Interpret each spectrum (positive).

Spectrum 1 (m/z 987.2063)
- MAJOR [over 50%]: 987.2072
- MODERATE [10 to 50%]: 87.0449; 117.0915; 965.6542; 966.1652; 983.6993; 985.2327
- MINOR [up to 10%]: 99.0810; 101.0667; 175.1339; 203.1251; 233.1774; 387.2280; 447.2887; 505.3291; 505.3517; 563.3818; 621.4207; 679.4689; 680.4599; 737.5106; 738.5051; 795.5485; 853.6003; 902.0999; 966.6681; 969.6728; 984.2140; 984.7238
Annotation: Small ions: 117.0915 C6H13O2+, 99.0810 C6H11O+, 87.0449 C4H7O2+. Observed at 602 s.

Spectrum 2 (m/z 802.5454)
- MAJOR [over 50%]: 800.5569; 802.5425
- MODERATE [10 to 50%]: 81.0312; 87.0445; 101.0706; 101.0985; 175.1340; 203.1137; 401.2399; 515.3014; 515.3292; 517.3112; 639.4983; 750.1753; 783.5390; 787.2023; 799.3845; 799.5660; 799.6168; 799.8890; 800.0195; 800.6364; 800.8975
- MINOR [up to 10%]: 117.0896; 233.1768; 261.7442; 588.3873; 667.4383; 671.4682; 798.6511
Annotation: Small ions: 101.0706 C4H9N2O+, 87.0445 C4H7O2+. Observed at 603 s.

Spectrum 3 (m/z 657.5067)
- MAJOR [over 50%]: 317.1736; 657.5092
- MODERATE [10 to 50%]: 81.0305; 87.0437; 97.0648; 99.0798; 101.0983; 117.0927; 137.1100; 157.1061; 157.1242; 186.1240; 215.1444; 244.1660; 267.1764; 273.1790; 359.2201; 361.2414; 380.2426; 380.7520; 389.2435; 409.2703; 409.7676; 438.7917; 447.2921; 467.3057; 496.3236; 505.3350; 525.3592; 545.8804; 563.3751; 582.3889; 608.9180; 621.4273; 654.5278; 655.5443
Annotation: Small ions: 97.0648 C6H9O+, 87.0437 C4H7O2+. Observed at 603 s.

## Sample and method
Organism or sample type: Homo sapiens
Mass spectrometer: maXis
Sample metadata: material: feces
Project: Danone fermentation study
Accession: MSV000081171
